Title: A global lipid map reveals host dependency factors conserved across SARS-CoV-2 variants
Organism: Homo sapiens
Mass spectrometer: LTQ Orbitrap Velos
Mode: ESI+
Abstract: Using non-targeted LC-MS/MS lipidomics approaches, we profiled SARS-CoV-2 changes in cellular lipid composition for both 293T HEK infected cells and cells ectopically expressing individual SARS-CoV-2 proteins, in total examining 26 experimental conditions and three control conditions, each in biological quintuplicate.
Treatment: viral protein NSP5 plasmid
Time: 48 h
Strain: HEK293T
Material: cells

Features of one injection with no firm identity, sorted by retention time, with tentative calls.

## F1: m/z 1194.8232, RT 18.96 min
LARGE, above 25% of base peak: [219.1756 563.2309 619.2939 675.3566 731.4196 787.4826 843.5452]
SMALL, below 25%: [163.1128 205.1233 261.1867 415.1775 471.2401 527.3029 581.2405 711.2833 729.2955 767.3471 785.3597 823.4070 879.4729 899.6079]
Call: Best ion formula, uncertain: C73H112NO12+.
Fragment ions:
- 205.1233 C13H17O2+
- 219.1756 C15H23O+
- 415.1775 C23H27O7+
- 471.2401 C27H35O7+
- 675.3566 C40H51O9+
- 729.2955 C41H45O12+
- 731.4196 C44H59O9+
- 787.4826 C48H67O9+
- 843.5452 C52H75O9+
- 899.6079 C56H83O9+

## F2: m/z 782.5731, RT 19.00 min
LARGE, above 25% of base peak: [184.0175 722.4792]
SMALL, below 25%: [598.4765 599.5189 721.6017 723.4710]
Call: Probably PC 36:4, C44H80NO8P, as [M+H]+.
Fragment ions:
- 184.0175 C7H7NO3P+

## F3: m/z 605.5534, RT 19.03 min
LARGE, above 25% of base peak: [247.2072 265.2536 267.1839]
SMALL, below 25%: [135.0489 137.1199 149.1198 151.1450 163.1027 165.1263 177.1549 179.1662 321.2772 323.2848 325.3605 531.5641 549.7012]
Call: Best ion formula, uncertain: C39H73O4+.
Fragment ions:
- 247.2072 C17H27O+
- 265.2536 C18H33O+

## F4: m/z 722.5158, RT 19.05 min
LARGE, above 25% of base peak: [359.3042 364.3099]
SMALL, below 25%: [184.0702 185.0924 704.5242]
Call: Best ion formula, uncertain: C41H73NO7P+. A better scan would help confirm this.

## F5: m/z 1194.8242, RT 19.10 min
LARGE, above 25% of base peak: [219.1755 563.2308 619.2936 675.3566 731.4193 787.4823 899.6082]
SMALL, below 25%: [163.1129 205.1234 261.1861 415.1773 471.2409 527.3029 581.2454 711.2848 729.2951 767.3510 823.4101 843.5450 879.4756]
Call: Best ion formula, uncertain: C73H112NO12+.
Fragment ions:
- 205.1234 C13H17O2+
- 219.1755 C15H23O+
- 415.1773 C23H27O7+
- 471.2409 C27H35O7+
- 675.3566 C40H51O9+
- 729.2951 C41H45O12+
- 731.4193 C44H59O9+
- 787.4823 C48H67O9+
- 843.5450 C52H75O9+
- 899.6082 C56H83O9+

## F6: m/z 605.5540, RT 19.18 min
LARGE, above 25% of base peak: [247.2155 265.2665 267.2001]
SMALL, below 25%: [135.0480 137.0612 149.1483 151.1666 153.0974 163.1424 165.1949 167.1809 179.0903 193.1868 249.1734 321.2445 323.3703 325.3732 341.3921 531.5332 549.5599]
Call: Best ion formula, uncertain: C39H73O4+. A better scan would help confirm this. Some main peaks are unassigned, so the spectrum may be mixed.

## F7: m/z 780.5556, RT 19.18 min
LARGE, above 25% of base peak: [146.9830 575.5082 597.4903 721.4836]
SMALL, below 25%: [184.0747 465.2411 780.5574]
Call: Ion C42H80NNaO8P+, likely [M+Na]+ of C42H80NO8P; structure open. Likely class: Glycerophospholipids.
Fragment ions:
- 146.9830 C2H5NaO4P+
- 575.5082 C37H67O4+
- 721.4836 C39H71NaO8P+ (loss of C3H9N)
- 780.5574 C42H80NNaO8P+ (precursor)

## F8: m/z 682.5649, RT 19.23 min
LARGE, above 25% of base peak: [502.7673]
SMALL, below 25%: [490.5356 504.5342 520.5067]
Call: Likely inorganic or metal-containing ion. A better scan would help confirm this.

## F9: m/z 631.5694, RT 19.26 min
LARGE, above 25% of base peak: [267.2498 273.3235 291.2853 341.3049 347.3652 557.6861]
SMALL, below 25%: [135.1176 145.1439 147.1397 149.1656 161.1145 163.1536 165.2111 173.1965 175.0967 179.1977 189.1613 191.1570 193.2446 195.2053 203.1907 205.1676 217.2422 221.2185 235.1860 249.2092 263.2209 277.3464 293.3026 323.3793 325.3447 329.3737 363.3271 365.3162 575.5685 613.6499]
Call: Best ion formula, uncertain: C41H75O4+. Some main peaks are unassigned, so the spectrum may be mixed.

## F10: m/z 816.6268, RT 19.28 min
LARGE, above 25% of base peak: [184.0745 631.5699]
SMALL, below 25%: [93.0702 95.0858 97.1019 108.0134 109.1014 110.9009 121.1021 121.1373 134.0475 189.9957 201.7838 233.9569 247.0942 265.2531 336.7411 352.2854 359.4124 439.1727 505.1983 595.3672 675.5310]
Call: Small ions: 109.1014 C8H13+, 95.0858 C7H11+, 93.0702 C7H9+.

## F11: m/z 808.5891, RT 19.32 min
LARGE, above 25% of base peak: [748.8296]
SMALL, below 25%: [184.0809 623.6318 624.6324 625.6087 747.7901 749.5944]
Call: Best ion formula, uncertain: C46H83NO8P+. Some main peaks are unassigned, so the spectrum may be mixed.

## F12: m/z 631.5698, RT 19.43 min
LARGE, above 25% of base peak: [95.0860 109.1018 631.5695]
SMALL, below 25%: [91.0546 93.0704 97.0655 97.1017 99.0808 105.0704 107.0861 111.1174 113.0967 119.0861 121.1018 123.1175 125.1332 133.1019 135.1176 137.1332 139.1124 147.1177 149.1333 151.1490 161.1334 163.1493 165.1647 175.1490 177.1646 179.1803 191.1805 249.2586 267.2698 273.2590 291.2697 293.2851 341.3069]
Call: Ion C41H75O4+, likely [M+H-H2O]+ of C41H76O5; structure open. Likely class: Glycerolipids.
Fragment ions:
- 91.0546 C7H7+
- 93.0704 C7H9+
- 95.0860 C7H11+
- 97.0655 C6H9O+
- 97.1017 C7H13+
- 99.0808 C6H11O+
- 105.0704 C8H9+
- 107.0861 C8H11+
- 109.1018 C8H13+
- 111.1174 C8H15+
- 113.0967 C7H13O+
- 119.0861 C9H11+
- 121.1018 C9H13+
- 123.1175 C9H15+
- 133.1019 C10H13+
- 135.1176 C10H15+
- 137.1332 C10H17+
- 139.1124 C9H15O+
- 147.1177 C11H15+
- 149.1333 C11H17+
- 151.1490 C11H19+
- 161.1334 C12H17+
- 163.1493 C12H19+
- 165.1647 C12H21+
- 175.1490 C13H19+
- 177.1646 C13H21+
- 179.1803 C13H23+
- 191.1805 C14H23+
- 249.2586 C18H33+
- 267.2698 C18H35O+
- 273.2590 C20H33+
- 291.2697 C20H35O+
- 341.3069 C21H41O3+
- 631.5695 C41H75O4+ (precursor)

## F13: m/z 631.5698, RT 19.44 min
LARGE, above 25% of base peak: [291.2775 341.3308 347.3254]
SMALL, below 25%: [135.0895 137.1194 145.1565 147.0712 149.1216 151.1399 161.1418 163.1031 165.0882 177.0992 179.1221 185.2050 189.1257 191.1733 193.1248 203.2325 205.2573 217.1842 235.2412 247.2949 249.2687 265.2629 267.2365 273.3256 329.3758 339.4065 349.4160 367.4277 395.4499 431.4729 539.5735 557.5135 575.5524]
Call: Best ion formula, uncertain: C41H75O4+. A better scan would help confirm this. Some main peaks are unassigned, so the spectrum may be mixed.

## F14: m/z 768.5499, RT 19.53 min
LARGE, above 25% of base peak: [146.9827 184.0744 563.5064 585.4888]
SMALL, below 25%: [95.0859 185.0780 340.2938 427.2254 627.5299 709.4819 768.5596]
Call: Best ion formula, uncertain: C43H77NO8P+. The selected precursor is its M+2 isotope peak.

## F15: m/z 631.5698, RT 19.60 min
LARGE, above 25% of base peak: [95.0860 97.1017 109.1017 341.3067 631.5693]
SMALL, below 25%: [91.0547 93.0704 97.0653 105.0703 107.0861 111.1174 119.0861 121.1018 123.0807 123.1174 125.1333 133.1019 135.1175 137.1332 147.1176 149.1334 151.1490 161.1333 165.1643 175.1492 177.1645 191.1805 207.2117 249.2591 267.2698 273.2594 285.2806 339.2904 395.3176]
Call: Ion C41H75O4+, likely [M+H-H2O]+ of C41H76O5; structure open. Likely class: Glycerolipids.
Fragment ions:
- 91.0547 C7H7+
- 93.0704 C7H9+
- 95.0860 C7H11+
- 97.0653 C6H9O+
- 97.1017 C7H13+
- 107.0861 C8H11+
- 109.1017 C8H13+
- 111.1174 C8H15+
- 119.0861 C9H11+
- 121.1018 C9H13+
- 123.1174 C9H15+
- 133.1019 C10H13+
- 135.1175 C10H15+
- 137.1332 C10H17+
- 147.1176 C11H15+
- 149.1334 C11H17+
- 151.1490 C11H19+
- 161.1333 C12H17+
- 175.1492 C13H19+
- 191.1805 C14H23+
- 207.2117 C15H27+
- 267.2698 C18H35O+
- 273.2594 C20H33+
- 341.3067 C21H41O3+
- 395.3176 C24H43O4+
- 631.5693 C41H75O4+ (precursor)

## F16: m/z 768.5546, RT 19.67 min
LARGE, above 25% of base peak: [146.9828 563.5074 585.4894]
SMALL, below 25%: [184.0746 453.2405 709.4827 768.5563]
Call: Ion C41H80NNaO8P+, likely [M+Na]+ of C41H80NO8P; structure open. Likely class: Glycerophospholipids.
Fragment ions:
- 146.9828 C2H5NaO4P+
- 563.5074 C36H67O4+
- 709.4827 C38H71NaO8P+ (loss of C3H9N)
- 768.5563 C41H80NNaO8P+ (precursor)
